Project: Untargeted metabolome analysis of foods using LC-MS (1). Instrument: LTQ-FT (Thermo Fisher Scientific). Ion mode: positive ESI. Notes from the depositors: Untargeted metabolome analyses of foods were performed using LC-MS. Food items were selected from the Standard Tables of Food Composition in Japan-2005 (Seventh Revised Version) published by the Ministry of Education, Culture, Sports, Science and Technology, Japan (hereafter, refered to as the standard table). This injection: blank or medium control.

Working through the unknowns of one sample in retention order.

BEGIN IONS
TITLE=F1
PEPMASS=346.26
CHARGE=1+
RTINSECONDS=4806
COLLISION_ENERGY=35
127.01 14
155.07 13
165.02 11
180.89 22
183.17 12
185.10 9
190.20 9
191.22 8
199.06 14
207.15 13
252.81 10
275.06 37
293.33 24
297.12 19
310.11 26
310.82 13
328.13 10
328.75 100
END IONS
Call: Tentative composition C18H36NO5+. This spectrum alone may not be enough to confirm it.

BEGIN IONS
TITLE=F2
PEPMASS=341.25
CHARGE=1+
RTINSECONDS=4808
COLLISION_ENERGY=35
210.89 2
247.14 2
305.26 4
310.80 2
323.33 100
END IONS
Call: Tentative composition C23H33O2+. This spectrum alone may not be enough to confirm it.

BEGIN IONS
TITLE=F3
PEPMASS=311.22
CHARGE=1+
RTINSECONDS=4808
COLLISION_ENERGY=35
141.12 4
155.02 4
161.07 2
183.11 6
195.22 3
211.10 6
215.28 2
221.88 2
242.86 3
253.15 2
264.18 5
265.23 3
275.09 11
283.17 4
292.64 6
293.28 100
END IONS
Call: Tentative composition C18H31O4+. This spectrum alone may not be enough to confirm it.

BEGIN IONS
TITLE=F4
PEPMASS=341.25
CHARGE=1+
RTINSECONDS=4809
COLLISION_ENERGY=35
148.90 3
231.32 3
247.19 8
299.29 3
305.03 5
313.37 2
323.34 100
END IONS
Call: Tentative composition C23H33O2+. This spectrum alone may not be enough to confirm it.

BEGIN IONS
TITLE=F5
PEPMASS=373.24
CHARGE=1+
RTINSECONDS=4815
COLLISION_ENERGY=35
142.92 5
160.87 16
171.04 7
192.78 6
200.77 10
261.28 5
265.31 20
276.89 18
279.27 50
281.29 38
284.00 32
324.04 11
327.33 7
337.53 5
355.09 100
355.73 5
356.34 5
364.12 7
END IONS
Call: Tentative composition C23H33O4+. This spectrum alone may not be enough to confirm it.

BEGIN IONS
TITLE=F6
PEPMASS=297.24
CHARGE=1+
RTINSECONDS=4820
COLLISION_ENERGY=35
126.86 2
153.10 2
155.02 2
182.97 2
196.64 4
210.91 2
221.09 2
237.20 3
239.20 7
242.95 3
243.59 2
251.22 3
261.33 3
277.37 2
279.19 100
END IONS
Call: Tentative composition C18H33O3+. This spectrum alone may not be enough to confirm it.

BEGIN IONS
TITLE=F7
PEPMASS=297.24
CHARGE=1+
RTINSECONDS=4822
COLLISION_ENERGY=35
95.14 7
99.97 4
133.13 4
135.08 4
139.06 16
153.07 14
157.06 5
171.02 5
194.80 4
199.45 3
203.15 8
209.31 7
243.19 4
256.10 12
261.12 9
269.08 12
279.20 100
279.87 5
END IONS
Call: Tentative composition C18H33O3+. This spectrum alone may not be enough to confirm it.

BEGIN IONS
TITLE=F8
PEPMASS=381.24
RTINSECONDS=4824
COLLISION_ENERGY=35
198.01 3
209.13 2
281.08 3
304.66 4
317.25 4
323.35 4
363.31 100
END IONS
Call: Tentative composition C25H33O3+. This spectrum alone may not be enough to confirm it.

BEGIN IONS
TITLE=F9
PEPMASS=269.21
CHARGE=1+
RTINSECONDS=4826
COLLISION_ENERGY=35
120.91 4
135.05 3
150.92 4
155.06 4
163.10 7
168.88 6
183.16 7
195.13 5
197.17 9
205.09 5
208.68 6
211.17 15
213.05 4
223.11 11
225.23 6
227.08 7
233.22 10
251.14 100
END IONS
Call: Tentative composition C16H29O3+. This spectrum alone may not be enough to confirm it.

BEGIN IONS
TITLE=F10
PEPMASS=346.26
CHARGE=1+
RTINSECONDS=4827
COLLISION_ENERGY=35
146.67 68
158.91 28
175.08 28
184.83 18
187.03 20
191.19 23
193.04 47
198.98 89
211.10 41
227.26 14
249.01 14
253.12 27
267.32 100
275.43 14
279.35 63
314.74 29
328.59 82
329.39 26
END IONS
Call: Tentative composition C18H36NO5+. This spectrum alone may not be enough to confirm it.

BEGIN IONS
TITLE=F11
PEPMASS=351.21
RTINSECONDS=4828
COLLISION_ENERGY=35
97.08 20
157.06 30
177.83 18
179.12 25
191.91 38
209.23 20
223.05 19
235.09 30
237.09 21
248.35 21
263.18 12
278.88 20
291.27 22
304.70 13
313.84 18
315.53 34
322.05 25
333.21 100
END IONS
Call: Tentative composition C18H32NaO5+. This spectrum alone may not be enough to confirm it.

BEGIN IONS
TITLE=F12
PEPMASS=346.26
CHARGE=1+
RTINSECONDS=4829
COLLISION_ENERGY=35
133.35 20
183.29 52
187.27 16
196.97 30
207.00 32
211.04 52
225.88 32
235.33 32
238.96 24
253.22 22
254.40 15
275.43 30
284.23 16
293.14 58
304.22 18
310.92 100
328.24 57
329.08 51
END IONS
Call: Tentative composition C18H36NO5+. This spectrum alone may not be enough to confirm it.

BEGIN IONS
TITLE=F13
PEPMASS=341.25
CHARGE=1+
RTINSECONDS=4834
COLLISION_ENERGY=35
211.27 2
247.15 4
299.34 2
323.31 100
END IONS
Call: Tentative composition C23H33O2+. This spectrum alone may not be enough to confirm it.

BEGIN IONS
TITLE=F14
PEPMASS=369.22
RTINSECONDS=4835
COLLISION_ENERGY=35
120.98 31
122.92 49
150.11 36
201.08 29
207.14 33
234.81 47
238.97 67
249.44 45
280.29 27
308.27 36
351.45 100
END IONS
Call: Tentative composition C18H34NaO6+. This spectrum alone may not be enough to confirm it.

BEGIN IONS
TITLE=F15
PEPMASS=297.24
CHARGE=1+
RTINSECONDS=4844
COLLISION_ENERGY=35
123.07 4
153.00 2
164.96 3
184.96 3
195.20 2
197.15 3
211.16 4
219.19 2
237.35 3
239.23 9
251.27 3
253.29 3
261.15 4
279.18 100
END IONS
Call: Tentative composition C18H33O3+. This scan alone may not settle the call.

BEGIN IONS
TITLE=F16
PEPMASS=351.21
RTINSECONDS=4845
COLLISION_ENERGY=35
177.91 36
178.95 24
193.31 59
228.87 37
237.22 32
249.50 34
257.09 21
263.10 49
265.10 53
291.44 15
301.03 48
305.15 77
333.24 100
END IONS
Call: Tentative composition C18H32NaO5+. This spectrum alone may not be enough to confirm it.

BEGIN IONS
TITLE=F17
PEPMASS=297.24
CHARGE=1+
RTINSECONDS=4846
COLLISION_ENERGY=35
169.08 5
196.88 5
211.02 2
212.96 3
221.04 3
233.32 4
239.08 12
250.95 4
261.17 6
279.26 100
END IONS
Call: Tentative composition C18H33O3+. This scan alone may not settle the call.

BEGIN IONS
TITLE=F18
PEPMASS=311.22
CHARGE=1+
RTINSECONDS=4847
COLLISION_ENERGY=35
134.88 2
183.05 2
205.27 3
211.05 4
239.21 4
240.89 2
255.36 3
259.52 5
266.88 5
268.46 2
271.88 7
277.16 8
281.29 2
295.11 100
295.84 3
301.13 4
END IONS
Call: Tentative composition C18H31O4+. This spectrum alone may not be enough to confirm it.

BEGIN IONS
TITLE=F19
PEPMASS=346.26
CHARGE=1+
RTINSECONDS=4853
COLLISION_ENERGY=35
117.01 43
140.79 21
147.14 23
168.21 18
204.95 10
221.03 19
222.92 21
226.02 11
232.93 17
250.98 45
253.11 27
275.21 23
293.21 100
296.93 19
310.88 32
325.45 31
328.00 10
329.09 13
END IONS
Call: Tentative composition C18H36NO5+. This spectrum alone may not be enough to confirm it.

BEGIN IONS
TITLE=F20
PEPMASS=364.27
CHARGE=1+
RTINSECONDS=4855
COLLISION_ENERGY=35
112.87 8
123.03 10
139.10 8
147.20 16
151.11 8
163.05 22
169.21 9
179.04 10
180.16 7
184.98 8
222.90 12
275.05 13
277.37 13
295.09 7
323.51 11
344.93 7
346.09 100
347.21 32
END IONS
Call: Tentative composition C18H38NO6+. This spectrum alone may not be enough to confirm it.

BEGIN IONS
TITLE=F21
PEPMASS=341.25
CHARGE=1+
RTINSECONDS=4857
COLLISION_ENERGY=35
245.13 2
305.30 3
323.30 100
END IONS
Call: Tentative composition C23H33O2+. This spectrum alone may not be enough to confirm it.

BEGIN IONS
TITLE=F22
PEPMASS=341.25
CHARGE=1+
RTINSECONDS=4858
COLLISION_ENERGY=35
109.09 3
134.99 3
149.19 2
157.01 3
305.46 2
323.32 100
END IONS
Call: Tentative composition C23H33O2+. This spectrum alone may not be enough to confirm it.

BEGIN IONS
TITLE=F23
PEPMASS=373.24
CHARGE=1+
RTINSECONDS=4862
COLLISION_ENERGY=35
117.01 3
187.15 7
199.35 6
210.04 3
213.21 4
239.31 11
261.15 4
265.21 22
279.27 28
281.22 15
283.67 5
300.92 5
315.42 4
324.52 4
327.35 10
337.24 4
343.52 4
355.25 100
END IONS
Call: Tentative composition C23H33O4+. This spectrum alone may not be enough to confirm it.

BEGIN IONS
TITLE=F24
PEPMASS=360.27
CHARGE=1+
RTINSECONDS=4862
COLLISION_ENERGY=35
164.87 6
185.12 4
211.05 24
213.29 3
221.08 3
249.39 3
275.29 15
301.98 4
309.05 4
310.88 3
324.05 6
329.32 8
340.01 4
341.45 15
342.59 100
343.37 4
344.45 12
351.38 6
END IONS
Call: Tentative composition C19H38NO5+. This spectrum alone may not be enough to confirm it.

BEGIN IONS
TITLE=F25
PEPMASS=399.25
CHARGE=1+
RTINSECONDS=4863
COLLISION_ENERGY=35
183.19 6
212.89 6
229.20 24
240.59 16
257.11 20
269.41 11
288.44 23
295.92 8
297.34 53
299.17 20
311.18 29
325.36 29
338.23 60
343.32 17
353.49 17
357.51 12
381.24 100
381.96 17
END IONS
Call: Tentative composition C25H35O4+. This spectrum alone may not be enough to confirm it.
